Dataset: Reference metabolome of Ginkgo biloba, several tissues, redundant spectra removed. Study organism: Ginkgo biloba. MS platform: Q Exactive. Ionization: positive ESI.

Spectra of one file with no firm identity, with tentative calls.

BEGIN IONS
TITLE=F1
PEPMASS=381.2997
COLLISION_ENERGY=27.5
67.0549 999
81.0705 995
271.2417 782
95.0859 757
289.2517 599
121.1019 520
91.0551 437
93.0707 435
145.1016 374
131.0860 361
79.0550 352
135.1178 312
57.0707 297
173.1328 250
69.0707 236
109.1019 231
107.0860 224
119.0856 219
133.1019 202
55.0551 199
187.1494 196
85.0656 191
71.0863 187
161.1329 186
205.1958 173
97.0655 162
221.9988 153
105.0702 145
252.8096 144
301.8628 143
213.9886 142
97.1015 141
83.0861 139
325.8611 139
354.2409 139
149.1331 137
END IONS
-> Likely formula C23H40O4 ([M+H]+, ion C23H41O4+).
Annotated peaks: 55.0551: C4H7+ | 57.0707: C4H9+ | 67.0549: C5H7+ | 69.0707: C5H9+ | 71.0863: C5H11+ | 79.0550: C6H7+ | 81.0705: C6H9+ | 83.0861: C6H11+ | 85.0656: C5H9O+ | 91.0551: C7H7+ | 93.0707: C7H9+ | 95.0859: C7H11+ | 97.0655: C6H9O+ | 97.1015: C7H13+ | 105.0702: C8H9+ | 107.0860: C8H11+ | 109.1019: C8H13+ | 119.0856: C9H11+ | 121.1019: C9H13+ | 131.0860: C10H11+ | 133.1019: C10H13+ | 135.1178: C10H15+ | 145.1016: C11H13+ | 149.1331: C11H17+ | 161.1329: C12H17+ | 173.1328: C13H17+ | 205.1958: C15H25+ | 271.2417: C20H31+

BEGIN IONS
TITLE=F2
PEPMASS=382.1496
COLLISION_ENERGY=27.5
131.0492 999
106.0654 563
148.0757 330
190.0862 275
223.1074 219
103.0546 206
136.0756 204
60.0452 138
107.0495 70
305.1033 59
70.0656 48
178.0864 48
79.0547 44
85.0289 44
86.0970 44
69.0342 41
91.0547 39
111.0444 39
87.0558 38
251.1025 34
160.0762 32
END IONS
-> Likely formula C18H23NO8 ([M+H]+, ion C18H24NO8+).
Ranked candidates for C18H23NO8 [M+H]+: CC(=O)NC(CC(=O)OC1CC(O)(C(=O)O)CC(O)C1O)c1ccccc1 (in silico): 0.11 | other: 0.89
Annotated peaks: 60.0452: C2H6NO+ | 69.0342: C4H5O+ | 70.0656: C4H8N+ | 79.0547: C6H7+ | 85.0289: C4H5O2+ | 86.0970: C5H12N+ | 103.0546: C8H7+ | 106.0654: C7H8N+ | 107.0495: C7H7O+ | 131.0492: C9H7O+ | 136.0756: C8H10NO+ | 148.0757: C9H10NO+ | 178.0864: C10H12NO2+ | 190.0862: C11H12NO2+ | 305.1033: C16H17O6+

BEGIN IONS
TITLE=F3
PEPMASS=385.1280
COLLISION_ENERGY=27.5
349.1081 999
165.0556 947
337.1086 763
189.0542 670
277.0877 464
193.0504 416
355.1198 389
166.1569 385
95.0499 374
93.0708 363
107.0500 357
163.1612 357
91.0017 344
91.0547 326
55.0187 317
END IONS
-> Likely formula C21H20O7 ([M+H]+, ion C21H21O7+).
Ranked candidates for C21H20O7 [M+H]+: COc1cc(CC2C(=O)OCC2Cc2ccc3c(c2)OCO3)cc2c1OCO2: 0.13 | other: 0.87
Annotated peaks: 55.0187: C3H3O+ | 91.0017: C2H3O4+ | 91.0547: C7H7+ | 93.0708: C7H9+ | 95.0499: C6H7O+ | 107.0500: C7H7O+ | 165.0556: C9H9O3+ | 189.0542: C11H9O3+ | 193.0504: C10H9O4+ | 337.1086: C20H17O5+ | 349.1081: C21H17O5+

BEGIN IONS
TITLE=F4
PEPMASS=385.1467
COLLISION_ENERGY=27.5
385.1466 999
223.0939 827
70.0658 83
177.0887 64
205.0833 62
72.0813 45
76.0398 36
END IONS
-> Precursor loses C6H10O5 to 223.0939. Low-mass fragments fit 72.0813 C4H10N+. Formula: undetermined. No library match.

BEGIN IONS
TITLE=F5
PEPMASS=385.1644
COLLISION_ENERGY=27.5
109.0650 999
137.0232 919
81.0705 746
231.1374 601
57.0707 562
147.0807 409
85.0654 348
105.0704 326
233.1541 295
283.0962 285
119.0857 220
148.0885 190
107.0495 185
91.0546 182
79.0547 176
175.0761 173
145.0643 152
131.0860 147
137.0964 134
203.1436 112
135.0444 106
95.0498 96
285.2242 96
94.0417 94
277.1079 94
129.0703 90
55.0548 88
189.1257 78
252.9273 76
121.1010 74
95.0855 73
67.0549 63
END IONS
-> Best ion formula, uncertain: C22H25O6+.
Annotated peaks: 55.0548: C4H7+ | 57.0707: C4H9+ | 67.0549: C5H7+ | 79.0547: C6H7+ | 81.0705: C6H9+ | 85.0654: C5H9O+ | 91.0546: C7H7+ | 95.0498: C6H7O+ | 95.0855: C7H11+ | 105.0704: C8H9+ | 107.0495: C7H7O+ | 109.0650: C7H9O+ | 119.0857: C9H11+ | 121.1010: C9H13+ | 129.0703: C10H9+ | 131.0860: C10H11+ | 135.0444: C8H7O2+ | 137.0232: C7H5O3+ | 137.0964: C9H13O+ | 145.0643: C10H9O+ | 147.0807: C10H11O+ | 148.0885: C10H12O+• | 175.0761: C11H11O2+ | 203.1436: C14H19O+ | 231.1374: C15H19O2+ | 233.1541: C15H21O2+ | 277.1079: C15H17O5+ | 283.0962: C17H15O4+

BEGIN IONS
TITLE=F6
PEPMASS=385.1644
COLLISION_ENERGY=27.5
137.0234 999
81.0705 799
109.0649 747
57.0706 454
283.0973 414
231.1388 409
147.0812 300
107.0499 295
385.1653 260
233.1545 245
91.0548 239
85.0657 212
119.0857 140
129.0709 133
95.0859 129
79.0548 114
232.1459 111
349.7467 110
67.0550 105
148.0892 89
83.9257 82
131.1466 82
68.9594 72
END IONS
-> Best ion formula, uncertain: C22H25O6+.
Annotated peaks: 57.0706: C4H9+ | 67.0550: C5H7+ | 79.0548: C6H7+ | 81.0705: C6H9+ | 85.0657: C5H9O+ | 91.0548: C7H7+ | 95.0859: C7H11+ | 107.0499: C7H7O+ | 109.0649: C7H9O+ | 119.0857: C9H11+ | 129.0709: C10H9+ | 137.0234: C7H5O3+ | 147.0812: C10H11O+ | 231.1388: C15H19O2+ | 232.1459: C15H20O2+• | 233.1545: C15H21O2+ | 283.0973: C17H15O4+ | 385.1653: C22H25O6+ (precursor)

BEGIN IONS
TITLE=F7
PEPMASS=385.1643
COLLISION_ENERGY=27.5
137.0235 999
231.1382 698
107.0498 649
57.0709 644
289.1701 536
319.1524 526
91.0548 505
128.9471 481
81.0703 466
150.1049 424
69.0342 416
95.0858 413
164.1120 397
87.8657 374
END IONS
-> Best ion formula, uncertain: C22H25O6+.
Annotated peaks: 57.0709: C4H9+ | 69.0342: C4H5O+ | 81.0703: C6H9+ | 91.0548: C7H7+ | 95.0858: C7H11+ | 107.0498: C7H7O+ | 137.0235: C7H5O3+ | 150.1049: C10H14O+• | 231.1382: C15H19O2+

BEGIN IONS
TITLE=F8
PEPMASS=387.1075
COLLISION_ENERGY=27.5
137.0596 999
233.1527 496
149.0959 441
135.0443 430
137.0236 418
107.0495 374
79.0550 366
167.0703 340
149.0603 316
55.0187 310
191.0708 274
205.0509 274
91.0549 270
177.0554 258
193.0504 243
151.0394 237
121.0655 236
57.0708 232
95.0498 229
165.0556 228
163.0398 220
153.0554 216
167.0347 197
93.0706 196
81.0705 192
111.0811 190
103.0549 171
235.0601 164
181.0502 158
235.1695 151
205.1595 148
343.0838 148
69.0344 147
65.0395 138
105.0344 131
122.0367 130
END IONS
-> Likely formula C20H18O8 ([M+H]+, ion C20H19O8+).
Annotated peaks: 55.0187: C3H3O+ | 57.0708: C4H9+ | 65.0395: C5H5+ | 69.0344: C4H5O+ | 79.0550: C6H7+ | 81.0705: C6H9+ | 91.0549: C7H7+ | 93.0706: C7H9+ | 95.0498: C6H7O+ | 103.0549: C8H7+ | 105.0344: C7H5O+ | 107.0495: C7H7O+ | 111.0811: C7H11O+ | 121.0655: C8H9O+ | 122.0367: C7H6O2+• | 135.0443: C8H7O2+ | 137.0236: C7H5O3+ | 137.0596: C8H9O2+ | 149.0603: C9H9O2+ | 149.0959: C10H13O+ | 151.0394: C8H7O3+ | 153.0554: C8H9O3+ | 163.0398: C9H7O3+ | 165.0556: C9H9O3+ | 167.0347: C8H7O4+ | 167.0703: C9H11O3+ | 177.0554: C10H9O3+ | 181.0502: C9H9O4+ | 191.0708: C11H11O3+ | 193.0504: C10H9O4+ | 235.0601: C12H11O5+

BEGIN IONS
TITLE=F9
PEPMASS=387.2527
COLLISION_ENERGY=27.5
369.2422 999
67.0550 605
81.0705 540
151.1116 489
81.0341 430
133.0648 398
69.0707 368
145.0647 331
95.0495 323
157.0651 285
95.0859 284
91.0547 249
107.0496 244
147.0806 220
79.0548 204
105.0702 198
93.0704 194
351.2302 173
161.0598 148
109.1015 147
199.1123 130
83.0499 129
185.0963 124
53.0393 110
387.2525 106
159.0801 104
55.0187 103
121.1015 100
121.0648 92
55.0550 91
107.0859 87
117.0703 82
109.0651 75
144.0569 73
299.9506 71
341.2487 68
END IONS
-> Likely formula C24H34O4 ([M+H]+, ion C24H35O4+).
Ranked candidates for C24H34O4 [M+H]+: CCCCCC=CC=CC(=O)CCCCCCCc1cccc(O)c1C(=O)O (in silico): 0.19 | other: 0.81
Annotated peaks: 53.0393: C4H5+ | 55.0187: C3H3O+ | 55.0550: C4H7+ | 67.0550: C5H7+ | 69.0707: C5H9+ | 79.0548: C6H7+ | 81.0341: C5H5O+ | 81.0705: C6H9+ | 83.0499: C5H7O+ | 91.0547: C7H7+ | 93.0704: C7H9+ | 95.0495: C6H7O+ | 95.0859: C7H11+ | 105.0702: C8H9+ | 107.0496: C7H7O+ | 107.0859: C8H11+ | 109.0651: C7H9O+ | 109.1015: C8H13+ | 117.0703: C9H9+ | 121.0648: C8H9O+ | 121.1015: C9H13+ | 133.0648: C9H9O+ | 145.0647: C10H9O+ | 147.0806: C10H11O+ | 151.1116: C10H15O+ | 157.0651: C11H9O+ | 159.0801: C11H11O+ | 161.0598: C10H9O2+ | 185.0963: C13H13O+ | 199.1123: C14H15O+ | 341.2487: C23H33O2+ | 369.2422: C24H33O3+ | 387.2525: C24H35O4+ (precursor)

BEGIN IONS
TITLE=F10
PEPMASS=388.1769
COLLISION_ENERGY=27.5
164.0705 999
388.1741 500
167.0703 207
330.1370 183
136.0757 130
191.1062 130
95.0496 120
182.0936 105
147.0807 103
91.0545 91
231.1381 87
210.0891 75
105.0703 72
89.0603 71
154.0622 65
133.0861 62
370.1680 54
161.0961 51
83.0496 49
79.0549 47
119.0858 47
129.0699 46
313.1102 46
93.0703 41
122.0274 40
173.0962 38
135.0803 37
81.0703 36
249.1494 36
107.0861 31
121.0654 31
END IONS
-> Low-mass fragments fit 136.0757 C8H10NO+, 133.0861 C6H13O3+, 105.0703 C8H9+, 95.0496 C6H7O+, 91.0545 C7H7+, 89.0603 C4H9O2+. Formula: undetermined. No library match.

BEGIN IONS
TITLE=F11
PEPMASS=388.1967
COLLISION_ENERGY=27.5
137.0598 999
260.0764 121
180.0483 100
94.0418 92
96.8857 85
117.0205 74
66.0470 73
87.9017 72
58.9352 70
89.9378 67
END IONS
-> Formula candidates: C18H30NO8+ (61% of fragment height). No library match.

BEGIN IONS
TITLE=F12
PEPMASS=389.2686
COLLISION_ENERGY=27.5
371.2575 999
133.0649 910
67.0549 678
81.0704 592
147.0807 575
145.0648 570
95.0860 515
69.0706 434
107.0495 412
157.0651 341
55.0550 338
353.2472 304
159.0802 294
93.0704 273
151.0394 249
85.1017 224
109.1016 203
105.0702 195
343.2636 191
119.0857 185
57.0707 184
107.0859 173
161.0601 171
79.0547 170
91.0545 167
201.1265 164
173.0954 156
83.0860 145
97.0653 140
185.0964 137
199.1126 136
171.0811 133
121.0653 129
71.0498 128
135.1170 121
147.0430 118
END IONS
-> Likely formula C24H36O4 ([M+H]+, ion C24H37O4+).
Ranked candidates for C24H36O4 [M+H]+: CCCC(O)CC=CCC=CCCCCCCCc1cccc(O)c1C(=O)O: 0.09 | CCCCCCC(=O)C=CCCCCCCCCc1cccc(O)c1C(=O)O (in silico): 0.09 | other: 0.82
Annotated peaks: 55.0550: C4H7+ | 57.0707: C4H9+ | 67.0549: C5H7+ | 69.0706: C5H9+ | 71.0498: C4H7O+ | 79.0547: C6H7+ | 81.0704: C6H9+ | 83.0860: C6H11+ | 85.1017: C6H13+ | 91.0545: C7H7+ | 93.0704: C7H9+ | 95.0860: C7H11+ | 97.0653: C6H9O+ | 105.0702: C8H9+ | 107.0495: C7H7O+ | 107.0859: C8H11+ | 109.1016: C8H13+ | 119.0857: C9H11+ | 121.0653: C8H9O+ | 133.0649: C9H9O+ | 135.1170: C10H15+ | 145.0648: C10H9O+ | 147.0807: C10H11O+ | 151.0394: C8H7O3+ | 157.0651: C11H9O+ | 159.0802: C11H11O+ | 161.0601: C10H9O2+ | 171.0811: C12H11O+ | 173.0954: C12H13O+ | 185.0964: C13H13O+ | 199.1126: C14H15O+ | 343.2636: C23H35O2+ | 353.2472: C24H33O2+ | 371.2575: C24H35O3+

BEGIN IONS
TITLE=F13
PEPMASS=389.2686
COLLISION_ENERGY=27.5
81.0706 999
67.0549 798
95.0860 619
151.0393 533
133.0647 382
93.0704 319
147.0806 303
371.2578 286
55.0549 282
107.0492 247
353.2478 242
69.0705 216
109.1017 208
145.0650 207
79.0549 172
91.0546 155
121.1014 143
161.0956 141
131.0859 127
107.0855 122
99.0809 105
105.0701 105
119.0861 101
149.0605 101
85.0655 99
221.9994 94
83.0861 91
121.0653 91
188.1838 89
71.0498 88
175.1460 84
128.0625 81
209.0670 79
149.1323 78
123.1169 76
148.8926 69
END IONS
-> Likely formula C24H36O4 ([M+H]+, ion C24H37O4+).
Annotated peaks: 55.0549: C4H7+ | 67.0549: C5H7+ | 69.0705: C5H9+ | 71.0498: C4H7O+ | 79.0549: C6H7+ | 81.0706: C6H9+ | 83.0861: C6H11+ | 85.0655: C5H9O+ | 91.0546: C7H7+ | 93.0704: C7H9+ | 95.0860: C7H11+ | 99.0809: C6H11O+ | 105.0701: C8H9+ | 107.0492: C7H7O+ | 107.0855: C8H11+ | 109.1017: C8H13+ | 119.0861: C9H11+ | 121.0653: C8H9O+ | 121.1014: C9H13+ | 123.1169: C9H15+ | 131.0859: C10H11+ | 133.0647: C9H9O+ | 145.0650: C10H9O+ | 147.0806: C10H11O+ | 149.0605: C9H9O2+ | 149.1323: C11H17+ | 151.0393: C8H7O3+ | 161.0956: C11H13O+ | 353.2478: C24H33O2+ | 371.2578: C24H35O3+

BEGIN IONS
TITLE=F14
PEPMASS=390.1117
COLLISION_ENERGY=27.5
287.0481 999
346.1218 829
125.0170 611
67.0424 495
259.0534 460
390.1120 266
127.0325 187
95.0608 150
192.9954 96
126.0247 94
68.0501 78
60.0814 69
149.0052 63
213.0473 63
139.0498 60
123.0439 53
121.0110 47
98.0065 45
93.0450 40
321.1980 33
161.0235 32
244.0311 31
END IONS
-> Best ion formula, uncertain: C18H20N3O5S+.
Annotated peaks: 60.0814: C3H10N+ | 68.0501: C4H6N+ | 93.0450: C5H5N2+ | 95.0608: C5H7N2+ | 98.0065: C4H4NS+ | 121.0110: C7H5S+ | 123.0439: C7H7O2+ | 125.0170: C5H5N2S+ | 127.0325: C5H7N2S+ | 139.0498: C6H7N2O2+ | 149.0052: C8H5OS+ | 192.9954: C9H5O3S+ | 259.0534: C13H11N2O2S+ | 287.0481: C14H11N2O3S+ | 346.1218: C17H20N3O3S+ | 390.1120: C18H20N3O5S+ (precursor)

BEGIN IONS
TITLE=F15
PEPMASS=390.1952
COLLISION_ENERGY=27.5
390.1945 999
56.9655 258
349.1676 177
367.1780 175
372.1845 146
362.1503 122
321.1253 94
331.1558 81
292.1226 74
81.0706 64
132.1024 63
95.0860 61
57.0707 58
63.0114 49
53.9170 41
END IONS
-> Precursor loses H2O to 372.1845. Low-mass fragments fit 132.1024 C6H14NO2+, 95.0860 C7H11+. Formula: undetermined. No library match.
